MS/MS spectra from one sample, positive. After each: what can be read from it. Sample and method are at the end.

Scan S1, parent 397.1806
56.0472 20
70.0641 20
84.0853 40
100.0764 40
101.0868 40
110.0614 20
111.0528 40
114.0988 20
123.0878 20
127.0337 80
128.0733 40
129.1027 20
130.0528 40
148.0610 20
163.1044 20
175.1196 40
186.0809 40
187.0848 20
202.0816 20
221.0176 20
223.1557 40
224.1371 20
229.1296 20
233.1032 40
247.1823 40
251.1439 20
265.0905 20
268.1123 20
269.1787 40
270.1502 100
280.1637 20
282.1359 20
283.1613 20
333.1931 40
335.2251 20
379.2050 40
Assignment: Low-mass fragments fit 70.0641 C4H8N+. Commonly read as 70.0641 (proline immonium), though other structures fit. No formula scored well. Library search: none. Elutes at 6.3 min.

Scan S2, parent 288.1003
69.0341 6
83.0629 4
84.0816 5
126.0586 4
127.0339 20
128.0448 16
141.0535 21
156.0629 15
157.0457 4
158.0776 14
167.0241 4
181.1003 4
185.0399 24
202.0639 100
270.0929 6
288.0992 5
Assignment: Formula candidates: C11H18N3O4S+ (score 0.21, explains 82%). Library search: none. Elutes at 6.3 min.

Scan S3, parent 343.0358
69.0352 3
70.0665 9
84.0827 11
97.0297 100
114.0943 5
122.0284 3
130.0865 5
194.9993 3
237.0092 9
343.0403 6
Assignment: Low-mass fragments fit 84.0827 C5H10N+, 70.0665 C4H8N+. No formula scored well. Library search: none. Elutes at 6.3 min.

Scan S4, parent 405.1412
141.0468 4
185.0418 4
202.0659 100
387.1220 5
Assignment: Losses from the precursor: C8H13NO5 to 202.0659. Formula candidates: C21H20F3N2O3+ (score 0.08, explains 88%). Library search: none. Elutes at 6.3 min.

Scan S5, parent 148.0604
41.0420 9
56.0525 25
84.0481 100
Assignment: Tentative composition C5H10NO4+. The call may need more than this one scan. Some main peaks are unassigned, so the spectrum may be mixed. Elutes at 6.3 min.

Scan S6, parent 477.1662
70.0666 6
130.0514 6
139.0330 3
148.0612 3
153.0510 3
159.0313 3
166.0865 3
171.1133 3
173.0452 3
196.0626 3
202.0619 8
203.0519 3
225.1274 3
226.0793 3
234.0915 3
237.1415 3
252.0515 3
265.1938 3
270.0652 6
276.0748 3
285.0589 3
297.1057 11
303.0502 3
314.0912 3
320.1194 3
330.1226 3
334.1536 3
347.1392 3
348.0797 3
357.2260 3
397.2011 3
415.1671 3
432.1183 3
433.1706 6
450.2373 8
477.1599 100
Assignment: Losses from the precursor: HPO3 to 397.2011, C6H12O6 to 297.1057. Low-mass fragments fit 70.0666 C4H8N+. Commonly read as 70.0666 (proline immonium), though other structures fit. No formula scored well. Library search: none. Elutes at 6.3 min.

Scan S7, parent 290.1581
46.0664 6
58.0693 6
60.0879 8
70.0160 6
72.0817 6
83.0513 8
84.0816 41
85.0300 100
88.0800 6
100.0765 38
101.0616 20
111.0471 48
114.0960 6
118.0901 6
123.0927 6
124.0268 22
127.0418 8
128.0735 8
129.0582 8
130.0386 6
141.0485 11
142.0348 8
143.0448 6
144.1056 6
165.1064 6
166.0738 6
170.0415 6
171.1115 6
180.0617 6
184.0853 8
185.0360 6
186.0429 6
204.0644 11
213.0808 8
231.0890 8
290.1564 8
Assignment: Tentative composition C13H24NO6+. Likely class: Fatty Acyls. (p = 0.83). Elutes at 6.3 min.
Annotated peaks: 46.0664 C2H8N+; 72.0817 C4H10N+; 83.0513 C5H7O+; 84.0816 C5H10N+; 85.0300 C4H5O2+; 100.0765 C5H10NO+ (C8H14O5 lost); 101.0616 C5H9O2+ (C8H15NO4 lost); 142.0348 C2H8NO6+ (C11H16 lost); 166.0738 C5H12NO5+ (C8H12O lost); 231.0890 C10H15O6+ (C3H9N lost)

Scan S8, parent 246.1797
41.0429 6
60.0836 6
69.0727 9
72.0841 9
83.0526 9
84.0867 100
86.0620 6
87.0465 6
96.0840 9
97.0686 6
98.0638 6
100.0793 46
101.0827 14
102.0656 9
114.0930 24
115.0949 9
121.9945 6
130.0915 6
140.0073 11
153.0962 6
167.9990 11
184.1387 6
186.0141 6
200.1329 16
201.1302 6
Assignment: Low-mass fragments fit 102.0656 C3H8N3O+. No formula scored well. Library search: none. Elutes at 6.3 min.

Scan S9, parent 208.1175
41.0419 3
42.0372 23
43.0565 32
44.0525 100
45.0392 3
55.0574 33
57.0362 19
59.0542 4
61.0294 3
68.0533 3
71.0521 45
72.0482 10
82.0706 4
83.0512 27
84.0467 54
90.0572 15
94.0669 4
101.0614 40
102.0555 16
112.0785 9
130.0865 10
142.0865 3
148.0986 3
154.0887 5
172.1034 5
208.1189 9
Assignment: Likely formula C8H17NO5 ([M+H]+, ion C8H18NO5+). Some main peaks are unassigned, so the spectrum may be mixed. Elutes at 6.3 min.

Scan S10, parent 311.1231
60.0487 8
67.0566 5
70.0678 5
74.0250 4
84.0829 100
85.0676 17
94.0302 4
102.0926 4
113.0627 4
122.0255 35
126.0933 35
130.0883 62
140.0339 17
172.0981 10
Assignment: Likely formula C14H18N2O6 ([M+H]+, ion C14H19N2O6+). (p = 0.89). Elutes at 6.3 min.
Annotated peaks: 74.0250 C2H4NO2+; 84.0829 C5H10N+; 94.0302 C5H4NO+; 122.0255 C6H4NO2+ (C8H15NO4 lost); 126.0933 C7H12NO+ (C7H7NO5 lost); 130.0883 C6H12NO2+ (C8H7NO4 lost); 140.0339 C6H6NO3+ (C8H13NO3 lost); 172.0981 C8H14NO3+ (C6H5NO3 lost)
Chance of each structure for C14H18N2O6 [M+H]+: CC(=O)NC(CCCCn1cc(C(=O)O)ccc1=O)C(=O)O (in silico): 0.11; none of these: 0.89

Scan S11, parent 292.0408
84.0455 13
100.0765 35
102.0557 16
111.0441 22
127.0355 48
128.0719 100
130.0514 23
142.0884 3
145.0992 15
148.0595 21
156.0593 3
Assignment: Low-mass fragments fit 102.0557 C4H8NO2+, 84.0455 C4H6NO+. Formula candidates: C10H15NO5PS+ (score 0.09, explains 82%). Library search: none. Elutes at 6.3 min.

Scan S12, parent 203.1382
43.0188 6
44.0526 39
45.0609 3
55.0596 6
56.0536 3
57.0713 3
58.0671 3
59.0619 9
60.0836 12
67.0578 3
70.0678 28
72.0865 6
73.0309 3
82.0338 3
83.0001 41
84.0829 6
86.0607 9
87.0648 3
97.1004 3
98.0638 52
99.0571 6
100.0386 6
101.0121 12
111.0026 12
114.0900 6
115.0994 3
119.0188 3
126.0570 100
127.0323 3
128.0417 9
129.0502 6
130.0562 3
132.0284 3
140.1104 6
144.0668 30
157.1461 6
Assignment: Tentative composition C9H19N2O3+. (p = 0.78). Elutes at 6.3 min.
Annotated peaks: 43.0188 C2H3O+ (C7H16N2O2 lost); 59.0619 C2H7N2+ (C7H12O3 lost); 84.0829 C5H10N+ (C4H9NO3 lost); 86.0607 C4H8NO+ (C5H11NO2 lost); 99.0571 C4H7N2O+ (C5H12O2 lost); 100.0386 C4H6NO2+ (C5H13NO lost); 126.0570 C6H8NO2+ (C3H11NO lost); 144.0668 C6H10NO3+ (C3H9N lost)
Chance of each structure for C9H19N2O3 [M]+: C[N+](C)(C)CCNC(=O)CCC(=O)O (in silico): 0.12; C[N+](C)(C)CC(=O)NCCCC(=O)O (in silico): 0.03; none of these: 0.85

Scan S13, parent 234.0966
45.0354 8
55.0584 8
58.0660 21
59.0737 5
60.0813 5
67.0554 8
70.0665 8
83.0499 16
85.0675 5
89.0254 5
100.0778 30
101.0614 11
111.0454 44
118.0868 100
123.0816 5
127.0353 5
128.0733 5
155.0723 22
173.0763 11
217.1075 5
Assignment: Losses from the precursor: C6H8O6 to 58.0660. Formula candidates: C9H16NO6+ (score 0.82, explains 79%). The first would be C9H15NO6 as [M+H]+. If C9H16NO6+: main product ions: 155.0723 C8H11O3+, 123.0816 C8H11O+, 118.0868 C5H12NO2+, 111.0454 C6H7O2+, 101.0614 C5H9O2+, 100.0778 C5H10NO+, 89.0254 C3H5O3+, 83.0499 C5H7O+, 70.0665 C4H8N+, 67.0554 C5H7+, 60.0813 C3H10N+, 58.0660 C3H8N+, 45.0354 C2H5O+. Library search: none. Elutes at 6.3 min.

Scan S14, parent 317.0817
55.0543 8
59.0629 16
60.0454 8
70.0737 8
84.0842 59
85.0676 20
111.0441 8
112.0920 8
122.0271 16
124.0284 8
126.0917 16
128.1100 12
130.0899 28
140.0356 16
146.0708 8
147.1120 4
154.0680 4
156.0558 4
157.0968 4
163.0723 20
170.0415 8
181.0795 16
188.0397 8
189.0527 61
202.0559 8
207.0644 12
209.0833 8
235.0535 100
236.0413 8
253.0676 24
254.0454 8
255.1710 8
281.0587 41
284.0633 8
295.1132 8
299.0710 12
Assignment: Losses from the precursor: CH2O2 + H2O to 253.0676. Low-mass fragments fit 140.0356 C6H6NO3+, 60.0454 C2H6NO+, 55.0543 C4H7+. No formula scored well. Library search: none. Elutes at 6.3 min.

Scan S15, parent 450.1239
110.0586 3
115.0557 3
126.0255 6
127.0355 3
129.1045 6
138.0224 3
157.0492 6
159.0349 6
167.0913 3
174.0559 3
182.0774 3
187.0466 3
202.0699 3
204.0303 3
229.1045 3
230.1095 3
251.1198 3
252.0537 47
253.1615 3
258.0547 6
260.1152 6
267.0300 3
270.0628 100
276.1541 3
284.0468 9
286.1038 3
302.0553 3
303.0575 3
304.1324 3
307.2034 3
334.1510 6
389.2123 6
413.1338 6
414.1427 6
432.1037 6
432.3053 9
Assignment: Losses from the precursor: C6H12O6 to 270.0628. Low-mass fragments fit 129.1045 C6H13N2O+. No formula scored well. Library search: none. Elutes at 6.3 min.

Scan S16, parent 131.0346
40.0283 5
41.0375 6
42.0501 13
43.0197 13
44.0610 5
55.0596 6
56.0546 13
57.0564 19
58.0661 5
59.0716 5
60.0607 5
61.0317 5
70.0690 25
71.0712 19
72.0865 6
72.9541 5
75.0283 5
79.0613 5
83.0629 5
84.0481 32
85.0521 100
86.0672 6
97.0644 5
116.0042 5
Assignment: Low-mass fragments fit 43.0197 C2H3O+, 41.0375 C3H5+. No formula scored well. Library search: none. Elutes at 6.3 min.

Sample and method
Source: Haliotis discus hannai
MS platform: ABI Sciex 5600 TripleTOF
Material: hepatopancreas
Method: positive ion mode, HILIC
Treatment: 31 °C acute heat for 3 hours
Acclimation: 30 °C for 62 days
Run details: chromatography: HILIC; Acquity UPLC BEH Amide (100 x 2.1mm, 1.7µm); heat exposure: group H exposure to 31°C for 3hours
Data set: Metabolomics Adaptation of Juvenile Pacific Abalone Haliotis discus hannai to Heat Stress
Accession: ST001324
